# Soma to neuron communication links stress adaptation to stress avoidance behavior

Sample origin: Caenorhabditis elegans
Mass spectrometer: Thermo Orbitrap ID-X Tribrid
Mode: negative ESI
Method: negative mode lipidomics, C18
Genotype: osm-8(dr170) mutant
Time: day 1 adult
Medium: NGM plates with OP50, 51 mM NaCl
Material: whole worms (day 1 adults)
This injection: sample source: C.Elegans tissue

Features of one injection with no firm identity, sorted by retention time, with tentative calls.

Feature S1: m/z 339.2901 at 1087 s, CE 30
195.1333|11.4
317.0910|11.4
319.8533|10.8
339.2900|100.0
Best ion formula, uncertain: C21H39O3-. The spectrum may be mixed.

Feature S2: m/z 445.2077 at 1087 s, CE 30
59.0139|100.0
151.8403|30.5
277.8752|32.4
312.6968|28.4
Best ion formula, uncertain: C21H33O10-. A better scan would help confirm this. The spectrum may be mixed.
Peak formulas, by exact mass: 59.0139: C2H3O2-

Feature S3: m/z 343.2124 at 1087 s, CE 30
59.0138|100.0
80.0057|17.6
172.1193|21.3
Best ion formula, uncertain: C18H31O6-. The spectrum may be mixed.
Peak formulas, by exact mass: 59.0138: C2H3O2-

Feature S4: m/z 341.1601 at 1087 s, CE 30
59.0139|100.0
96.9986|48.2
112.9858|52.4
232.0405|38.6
Best ion formula, uncertain: C17H25O7-. The spectrum may be mixed.

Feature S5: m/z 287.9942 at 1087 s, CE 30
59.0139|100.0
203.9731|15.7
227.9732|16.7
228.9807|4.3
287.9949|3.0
Neutral losses: C2H4O2 to 227.9732. Tentative formulas, best first: C8H8N3O5P2- (100% of fragment height). Top candidate: [M-H]- of C8H9N3O5P2. Assuming C8H8N3O5P2-: peaks explained: 227.9732 C6H4N3O3P2-, 203.9731 C4H4N3O3P2-, 59.0139 C2H3O2-.

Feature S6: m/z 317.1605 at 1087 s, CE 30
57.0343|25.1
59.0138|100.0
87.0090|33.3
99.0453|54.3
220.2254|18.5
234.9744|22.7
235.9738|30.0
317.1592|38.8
Best ion formula, uncertain: C15H25O7-.
Peak formulas, by exact mass: 317.1592: C15H25O7- (precursor) | 99.0453: C5H7O2- | 87.0090: C3H3O3- | 59.0138: C2H3O2- | 57.0343: C3H5O-

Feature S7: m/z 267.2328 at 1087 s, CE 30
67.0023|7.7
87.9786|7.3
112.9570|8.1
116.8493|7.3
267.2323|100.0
Best ion formula, uncertain: C17H31O2-. A better scan would help confirm this.

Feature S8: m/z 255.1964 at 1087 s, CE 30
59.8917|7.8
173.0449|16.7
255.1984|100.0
Best ion formula, uncertain: C15H27O3-. A better scan would help confirm this. The spectrum may be mixed.

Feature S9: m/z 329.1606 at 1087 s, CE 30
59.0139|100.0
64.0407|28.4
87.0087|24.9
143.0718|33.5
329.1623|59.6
The ion is C16H25O7-. A better scan would help confirm this. The spectrum may be mixed.
Peak formulas, by exact mass: 329.1623: C16H25O7- (precursor) | 143.0718: C7H11O3- | 87.0087: C3H3O3- | 59.0139: C2H3O2-

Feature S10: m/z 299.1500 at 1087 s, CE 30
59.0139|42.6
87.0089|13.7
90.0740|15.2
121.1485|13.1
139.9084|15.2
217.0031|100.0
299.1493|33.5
Best ion formula, uncertain: C15H23O6-. Another ion of the same compound would help confirm this. The spectrum may be mixed.

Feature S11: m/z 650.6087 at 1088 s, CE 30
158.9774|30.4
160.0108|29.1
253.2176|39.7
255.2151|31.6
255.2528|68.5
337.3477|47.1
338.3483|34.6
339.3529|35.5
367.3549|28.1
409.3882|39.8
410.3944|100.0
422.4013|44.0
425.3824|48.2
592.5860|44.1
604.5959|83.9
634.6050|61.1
The ion is C41H80NO4-. A better scan would help confirm this. Some main peaks are unassigned, so the spectrum may be mixed.

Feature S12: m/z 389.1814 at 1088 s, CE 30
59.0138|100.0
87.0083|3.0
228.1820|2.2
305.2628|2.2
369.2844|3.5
Best ion formula, uncertain: C18H29O9-. The spectrum may be mixed.
Peak formulas, by exact mass: 59.0138: C2H3O2-

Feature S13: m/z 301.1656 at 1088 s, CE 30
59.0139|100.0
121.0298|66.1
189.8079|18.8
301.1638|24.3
Best ion formula, uncertain: C15H25O6-. The spectrum may be mixed.
Peak formulas, by exact mass: 301.1638: C15H25O6- (precursor) | 121.0298: C7H5O2- | 59.0139: C2H3O2-

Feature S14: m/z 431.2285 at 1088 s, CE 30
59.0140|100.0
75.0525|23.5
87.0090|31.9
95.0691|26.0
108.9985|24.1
The ion is C21H35O9-. A better scan would help confirm this. The spectrum may be mixed.
Peak formulas, by exact mass: 87.0090: C3H3O3- | 59.0140: C2H3O2-

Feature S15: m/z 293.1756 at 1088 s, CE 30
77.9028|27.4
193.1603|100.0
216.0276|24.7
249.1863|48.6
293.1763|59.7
C17H25O4-; most likely C17H26O4 as [M-H]-. No structure assigned.
Peak formulas, by exact mass: 293.1763: C17H25O4- (precursor) | 249.1863: C16H25O2- (loss of CO2) | 193.1603: C13H21O-
Ranked candidates for C17H26O4 [M-H]-: CC(C(=O)O)C(=O)OC1(C(C)C)C2CC3CC(C2)CC1C3 (9%) | CC(C(=O)O)C(=O)OC1(C(C)C)CC2CC1C1CCCC21 (4%) | something else (87%)

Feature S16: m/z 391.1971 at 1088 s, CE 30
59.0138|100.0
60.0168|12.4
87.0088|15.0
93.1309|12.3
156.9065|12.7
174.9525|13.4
The ion is C18H31O9-. A better scan would help confirm this. The spectrum may be mixed.
Peak formulas, by exact mass: 87.0088: C3H3O3- | 59.0138: C2H3O2-

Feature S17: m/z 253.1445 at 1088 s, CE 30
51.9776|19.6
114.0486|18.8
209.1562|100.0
The ion is C14H21O4-. A better scan would help confirm this. The spectrum may be mixed.

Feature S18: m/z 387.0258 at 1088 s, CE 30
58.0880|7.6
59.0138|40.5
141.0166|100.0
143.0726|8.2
Likely salt cluster ion: C10H15O10Na4-. A better scan would help confirm this. The spectrum may be mixed.

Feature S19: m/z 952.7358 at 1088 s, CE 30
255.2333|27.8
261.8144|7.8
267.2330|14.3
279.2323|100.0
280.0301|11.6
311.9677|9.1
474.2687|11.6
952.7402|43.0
Best ion formula, uncertain: C55H103NO9P-.
Peak formulas, by exact mass: 952.7402: C55H103NO9P- (precursor) | 280.0301: C16H9O3P-• | 279.2323: C18H31O2- | 267.2330: C17H31O2- | 255.2333: C16H31O2-
Ranked candidates for C55H104NO9P [M-H]-: CCCCCC=CCC=CCCCCCCCC(=O)OC(COC(=O)CCCCCCCCCCCCCCC)COP(=O)(O)OCCNC(=O)CCCCCCCCCCCCCCC (7%) | CCCCCC=CCC=CCCCCCCCC(=O)OCC(COP(=O)(O)OCCNC(=O)CCCCCCCCCCCCCCC)OC(=O)CCCCCCCCCCCCCCC (4%) | CCCCCC=CCC=CCCCCCCCC(=O)OCC(COP(=O)(O)OCCNC(=O)CCCCC)OC(=O)CCCCCCCCCCCCCCCCCCCCCCCCC (4%) | CCCCCC=CCC=CCCCCCCCC(=O)OCC(COP(=O)(O)OCCNC(=O)CCCCCCC)OC(=O)CCCCCCCCCCCCCCCCCCCCCCC (4%) | CCCCCC=CCC=CCCCCCCCC(=O)OCC(COP(=O)(O)OCCNC(=O)CCCCCCCCC)OC(=O)CCCCCCCCCCCCCCCCCCCCC (3%) | something else (78%)

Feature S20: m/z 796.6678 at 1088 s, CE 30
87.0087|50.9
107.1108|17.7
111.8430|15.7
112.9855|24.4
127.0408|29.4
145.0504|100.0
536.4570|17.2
Unknown.

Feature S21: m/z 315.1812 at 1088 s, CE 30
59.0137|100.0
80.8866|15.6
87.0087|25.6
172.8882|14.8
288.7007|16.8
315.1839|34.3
Best ion formula, uncertain: C16H27O6-. The spectrum may be mixed.
Peak formulas, by exact mass: 315.1839: C16H27O6- (precursor) | 87.0087: C3H3O3- | 59.0137: C2H3O2-

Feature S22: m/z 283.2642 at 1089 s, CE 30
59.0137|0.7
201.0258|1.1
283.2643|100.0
The ion is C18H35O2-. May be an in-source fragment.

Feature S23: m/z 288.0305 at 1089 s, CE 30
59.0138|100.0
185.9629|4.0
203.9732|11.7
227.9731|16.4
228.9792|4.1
Tentative formulas, best first: C11H12Cl2N3O2- (82% of fragment height). The spectrum may be mixed.

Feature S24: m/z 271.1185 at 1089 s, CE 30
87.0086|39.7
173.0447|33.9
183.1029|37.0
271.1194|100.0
Best ion formula, uncertain: C13H19O6-. A better scan would help confirm this.
Peak formulas, by exact mass: 271.1194: C13H19O6- (precursor) | 183.1029: C10H15O3- (loss of C3H4O3) | 173.0447: C7H9O5- (loss of C6H10O) | 87.0086: C3H3O3-

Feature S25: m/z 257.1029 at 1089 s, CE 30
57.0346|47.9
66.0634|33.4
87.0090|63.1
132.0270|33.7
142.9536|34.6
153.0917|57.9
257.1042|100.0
The ion is C12H17O6-. A better scan would help confirm this. The spectrum may be mixed.
Peak formulas, by exact mass: 257.1042: C12H17O6- (precursor) | 153.0917: C9H13O2- | 87.0090: C3H3O3- | 57.0346: C3H5O-
